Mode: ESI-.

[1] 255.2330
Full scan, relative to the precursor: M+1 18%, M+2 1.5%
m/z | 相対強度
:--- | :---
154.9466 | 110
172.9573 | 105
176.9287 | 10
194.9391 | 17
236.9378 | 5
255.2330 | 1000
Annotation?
Best ion formula, uncertain: C16H31O2-. It comes off at 19.3 min. CE 30.

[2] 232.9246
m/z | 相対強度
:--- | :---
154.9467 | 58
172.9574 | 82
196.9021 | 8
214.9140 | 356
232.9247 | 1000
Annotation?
Likely inorganic or metal-containing ion. Estimated probability 0.80. It comes off at 19.3 min. CE 30.

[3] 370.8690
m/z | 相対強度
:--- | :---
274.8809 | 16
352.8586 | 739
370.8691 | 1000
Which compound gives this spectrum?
Likely inorganic or metal-containing ion. Estimated probability 0.80. It comes off at 19.3 min. CE 30.

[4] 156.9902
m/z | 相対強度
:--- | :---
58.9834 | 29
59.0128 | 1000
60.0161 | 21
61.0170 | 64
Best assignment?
Precursor loses H3PO4 to 59.0128. The spectrum may be mixed. It comes off at 19.3 min. CE 30.

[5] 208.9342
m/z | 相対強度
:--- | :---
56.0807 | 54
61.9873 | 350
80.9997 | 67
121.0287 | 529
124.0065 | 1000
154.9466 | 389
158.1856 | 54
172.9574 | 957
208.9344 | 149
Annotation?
Likely metal adduct ion. Estimated probability 0.69. It comes off at 19.3 min. CE 30.

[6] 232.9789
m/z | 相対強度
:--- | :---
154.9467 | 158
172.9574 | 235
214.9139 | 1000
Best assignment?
Likely inorganic or metal-containing ion. Estimated probability 0.80. The spectrum may be mixed. It comes off at 19.3 min. CE 30.

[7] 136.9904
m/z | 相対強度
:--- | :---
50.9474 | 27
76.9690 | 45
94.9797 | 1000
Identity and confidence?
Likely inorganic or metal-containing ion. This scan alone may not settle the call. Estimated probability 0.69. It comes off at 19.3 min. CE 30.

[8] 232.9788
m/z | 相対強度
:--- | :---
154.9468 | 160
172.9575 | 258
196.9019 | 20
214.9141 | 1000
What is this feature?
Likely inorganic or metal-containing ion. Estimated probability 0.80. The spectrum may be mixed. It comes off at 19.3 min. CE 30.

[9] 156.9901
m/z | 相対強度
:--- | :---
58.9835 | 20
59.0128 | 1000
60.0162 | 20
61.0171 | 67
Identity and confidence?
Precursor loses H3PO4 to 59.0128. The spectrum may be mixed. It comes off at 19.3 min. CE 30.

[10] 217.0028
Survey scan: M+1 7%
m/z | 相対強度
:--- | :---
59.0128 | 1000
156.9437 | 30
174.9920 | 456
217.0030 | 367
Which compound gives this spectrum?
Precursor loses C2H2O to 174.9920. Candidate ion formulas, none certain: C4H11O6P2- 0.13. It comes off at 19.3 min. CE 30.

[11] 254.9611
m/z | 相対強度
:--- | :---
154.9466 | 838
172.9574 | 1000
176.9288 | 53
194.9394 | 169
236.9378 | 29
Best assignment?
Likely inorganic or metal-containing ion. Estimated probability 0.80. The spectrum may be mixed. It comes off at 19.3 min. CE 30.

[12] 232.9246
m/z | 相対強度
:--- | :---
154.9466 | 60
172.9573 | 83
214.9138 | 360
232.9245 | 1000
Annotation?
Likely inorganic or metal-containing ion. Estimated probability 0.80. It comes off at 19.3 min. CE 30.

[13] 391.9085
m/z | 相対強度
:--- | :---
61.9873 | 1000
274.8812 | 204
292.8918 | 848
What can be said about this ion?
Likely inorganic or metal-containing ion. Estimated probability 0.80. It comes off at 19.3 min. CE 30.

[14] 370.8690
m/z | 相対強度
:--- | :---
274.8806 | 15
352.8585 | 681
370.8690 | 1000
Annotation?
Likely inorganic or metal-containing ion. Estimated probability 0.80. It comes off at 19.3 min. CE 30.

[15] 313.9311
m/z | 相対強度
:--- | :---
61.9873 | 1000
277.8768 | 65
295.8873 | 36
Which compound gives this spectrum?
Likely inorganic or metal-containing ion. Estimated probability 0.80. It comes off at 19.4 min. CE 30.

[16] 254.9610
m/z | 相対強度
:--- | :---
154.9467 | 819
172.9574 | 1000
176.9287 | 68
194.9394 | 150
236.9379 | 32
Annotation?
Likely inorganic or metal-containing ion. Estimated probability 0.80. The spectrum may be mixed. It comes off at 19.3 min. CE 30.

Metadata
Species: Mus musculus
Acquired on: Thermo Q Exactive HF-X Orbitrap
Material: Liver
Method: HILIC negative mode
Treatment: fasting 18 h
Extract: acetonitrile/methanol/water 4/4/2
Genotype: hepatic Pptc7 knockout
Title: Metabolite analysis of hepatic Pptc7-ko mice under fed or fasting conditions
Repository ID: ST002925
